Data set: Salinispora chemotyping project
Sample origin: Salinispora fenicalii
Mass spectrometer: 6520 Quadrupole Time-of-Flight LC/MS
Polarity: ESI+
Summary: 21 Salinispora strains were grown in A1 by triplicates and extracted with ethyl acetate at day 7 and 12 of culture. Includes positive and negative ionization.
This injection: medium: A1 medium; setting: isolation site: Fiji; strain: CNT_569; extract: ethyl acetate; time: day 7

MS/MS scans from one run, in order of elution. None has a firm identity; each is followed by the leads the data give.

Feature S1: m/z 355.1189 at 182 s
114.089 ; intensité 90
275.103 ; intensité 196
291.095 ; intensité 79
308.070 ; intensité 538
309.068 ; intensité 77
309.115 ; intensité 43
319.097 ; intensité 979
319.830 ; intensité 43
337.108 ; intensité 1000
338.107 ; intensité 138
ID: Likely formula C20H18O6 ([M+H]+, ion C20H19O6+). This scan alone may not settle the call. (p = 0.75).
Peaks: 319.097 C20H15O4+ loss of 2 H2O; 337.108 C20H17O5+ loss of H2O

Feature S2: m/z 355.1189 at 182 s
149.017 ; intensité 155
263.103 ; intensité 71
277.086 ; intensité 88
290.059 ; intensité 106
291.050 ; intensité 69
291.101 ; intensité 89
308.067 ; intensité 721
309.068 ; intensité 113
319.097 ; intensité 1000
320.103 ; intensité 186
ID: Likely formula C20H18O6 ([M+H]+, ion C20H19O6+). (p = 0.80).
Peaks: 277.086 C18H13O3+ loss of C2H6O3; 290.059 C18H10O4+•; 291.101 C19H15O3+ loss of CH2O2 + H2O; 308.067 C18H12O5+•; 319.097 C20H15O4+ loss of 2 H2O; 320.103 C20H16O4+•

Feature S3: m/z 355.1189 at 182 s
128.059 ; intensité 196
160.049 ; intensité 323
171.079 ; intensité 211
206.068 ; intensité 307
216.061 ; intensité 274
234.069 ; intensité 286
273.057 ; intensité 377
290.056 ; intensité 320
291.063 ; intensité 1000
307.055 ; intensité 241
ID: Ion formula C20H19O6+; adduct and structure open.

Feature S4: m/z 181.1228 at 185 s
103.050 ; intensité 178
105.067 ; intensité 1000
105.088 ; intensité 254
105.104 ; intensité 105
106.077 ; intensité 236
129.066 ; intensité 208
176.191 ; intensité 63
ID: Likely formula C11H16O2 ([M+H]+, ion C11H17O2+). Much of the strong signal is not assigned to this ion.

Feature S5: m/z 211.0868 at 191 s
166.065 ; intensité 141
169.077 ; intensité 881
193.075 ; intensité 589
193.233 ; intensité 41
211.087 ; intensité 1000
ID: Likely 1-acetyl beta carboline, CC(=O)c1nccc2c1[nH]c1ccccc12 (C13H10N2O, [M+H]+). (p = 0.73).
Peaks: 166.065 C12H8N+ loss of CH3NO; 169.077 C11H9N2+ loss of C2H2O; 193.075 C13H9N2+ loss of H2O; 211.087 C13H11N2O+ precursor
Chance of each structure for C13H10N2O [M+H]+: 1-acetyl beta carboline, CC(=O)c1nccc2c1[nH]c1ccccc12 (0.73); 1-(9H-pyrido[3,4-b]indol-4-yl)ethanone, CC(=O)c1cncc2[nH]c3ccccc3c12 (0.05); something else (0.22)

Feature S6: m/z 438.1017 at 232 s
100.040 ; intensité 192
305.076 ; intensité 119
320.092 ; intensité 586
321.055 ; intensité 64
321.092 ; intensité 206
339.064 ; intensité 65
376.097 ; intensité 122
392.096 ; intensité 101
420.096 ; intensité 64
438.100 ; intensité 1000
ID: Neutral losses: CH2O2 to 392.096. Low-mass fragments fit 100.040 C4H6NO2+. No formula scored well. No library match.

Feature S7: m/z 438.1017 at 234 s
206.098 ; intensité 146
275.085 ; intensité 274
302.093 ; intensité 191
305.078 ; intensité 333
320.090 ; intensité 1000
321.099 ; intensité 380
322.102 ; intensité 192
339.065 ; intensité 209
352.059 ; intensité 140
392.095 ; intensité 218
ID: Neutral losses: CH2O2 to 392.095. Tentative formulas, best first: C15H24N3O8S2+ (score 0.27, explains 100%). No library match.

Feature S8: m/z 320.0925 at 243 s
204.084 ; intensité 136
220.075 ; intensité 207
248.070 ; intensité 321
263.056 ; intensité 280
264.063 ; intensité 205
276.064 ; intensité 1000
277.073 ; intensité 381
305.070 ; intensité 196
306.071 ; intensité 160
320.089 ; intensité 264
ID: Ion formula C19H14NO4+; adduct and structure open. This scan alone may not settle the call. (p = 0.96).
Peaks: 220.075 C15H10NO+; 248.070 C16H10NO2+ loss of C3H4O2; 263.056 C16H9NO3+•; 276.064 C17H10NO3+ loss of C2H4O; 277.073 C17H11NO3+•

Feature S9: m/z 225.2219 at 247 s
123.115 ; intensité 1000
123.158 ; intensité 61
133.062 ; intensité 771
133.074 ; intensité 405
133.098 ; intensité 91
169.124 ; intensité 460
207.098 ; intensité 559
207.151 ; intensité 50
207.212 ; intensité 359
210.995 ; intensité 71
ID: Tentative composition C15H29O+. Much of the strong signal is not assigned to this ion.

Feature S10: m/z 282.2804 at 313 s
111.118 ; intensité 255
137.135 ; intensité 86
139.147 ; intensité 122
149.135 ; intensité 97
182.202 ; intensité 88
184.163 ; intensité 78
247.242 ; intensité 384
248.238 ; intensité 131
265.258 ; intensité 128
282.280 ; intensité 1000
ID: A weak lead: FA 18:1 amide, C18H35NO, [M+H]+. (p = 0.60).
Peaks: 139.147 C10H19+; 247.242 C18H31+ loss of H2O + NH3; 248.238 C17H30N+ loss of CH6O; 282.280 C18H36NO+ precursor

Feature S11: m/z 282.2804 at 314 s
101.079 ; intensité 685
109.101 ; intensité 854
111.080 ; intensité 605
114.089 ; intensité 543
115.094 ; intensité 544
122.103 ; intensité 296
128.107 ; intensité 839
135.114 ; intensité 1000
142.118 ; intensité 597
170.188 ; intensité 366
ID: Likely formula C18H35NO ([M+H]+, ion C18H36NO+). Much of the strong signal is not assigned to this ion.

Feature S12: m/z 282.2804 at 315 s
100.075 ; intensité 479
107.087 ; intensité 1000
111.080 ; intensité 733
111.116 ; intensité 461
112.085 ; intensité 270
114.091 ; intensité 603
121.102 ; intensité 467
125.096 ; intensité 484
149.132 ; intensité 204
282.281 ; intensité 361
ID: Ion formula C18H36NO+; adduct and structure open. Likely class: Fatty Acyls. (p = 0.99).
Peaks: 100.075 C5H10NO+; 111.080 C7H11O+; 111.116 C8H15+; 114.091 C6H12NO+; 121.102 C9H13+; 125.096 C8H13O+; 149.132 C11H17+; 282.281 C18H36NO+ precursor

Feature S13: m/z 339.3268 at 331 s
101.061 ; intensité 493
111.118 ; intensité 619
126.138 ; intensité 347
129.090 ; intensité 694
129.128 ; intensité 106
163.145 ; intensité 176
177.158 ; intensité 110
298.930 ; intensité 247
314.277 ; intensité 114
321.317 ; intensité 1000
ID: Tentative composition C22H43O2+. This scan alone may not settle the call.

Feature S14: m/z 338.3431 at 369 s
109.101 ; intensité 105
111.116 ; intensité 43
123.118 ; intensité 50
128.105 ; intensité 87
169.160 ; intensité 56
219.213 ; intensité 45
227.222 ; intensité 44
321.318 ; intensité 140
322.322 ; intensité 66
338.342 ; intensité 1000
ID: Likely formula C22H43NO ([M+H]+, ion C22H44NO+).

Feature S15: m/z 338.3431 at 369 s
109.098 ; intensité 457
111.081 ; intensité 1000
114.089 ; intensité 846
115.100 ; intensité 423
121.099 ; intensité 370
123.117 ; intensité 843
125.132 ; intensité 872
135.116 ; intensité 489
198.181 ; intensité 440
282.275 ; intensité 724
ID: Ion formula C22H44NO+; adduct and structure open.

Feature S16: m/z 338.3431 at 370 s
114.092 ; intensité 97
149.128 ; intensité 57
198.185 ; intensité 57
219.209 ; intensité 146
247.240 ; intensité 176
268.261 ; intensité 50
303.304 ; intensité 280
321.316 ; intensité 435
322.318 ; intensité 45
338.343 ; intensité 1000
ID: Likely formula C22H43NO ([M+H]+, ion C22H44NO+). (p = 0.90).
Peaks: 114.092 C6H12NO+; 198.185 C12H24NO+; 303.304 C22H39+ loss of H2O + NH3; 321.316 C22H41O+ loss of NH3; 338.343 C22H44NO+ precursor

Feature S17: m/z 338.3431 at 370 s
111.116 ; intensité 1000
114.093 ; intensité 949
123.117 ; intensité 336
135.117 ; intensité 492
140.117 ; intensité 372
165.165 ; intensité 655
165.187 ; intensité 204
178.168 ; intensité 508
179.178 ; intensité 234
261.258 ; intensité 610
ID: Tentative composition C22H44NO+. (p = 0.83).
Peaks: 111.116 C8H15+; 123.117 C9H15+; 135.117 C10H15+; 179.178 C13H23+; 261.258 C19H33+ loss of C3H11NO
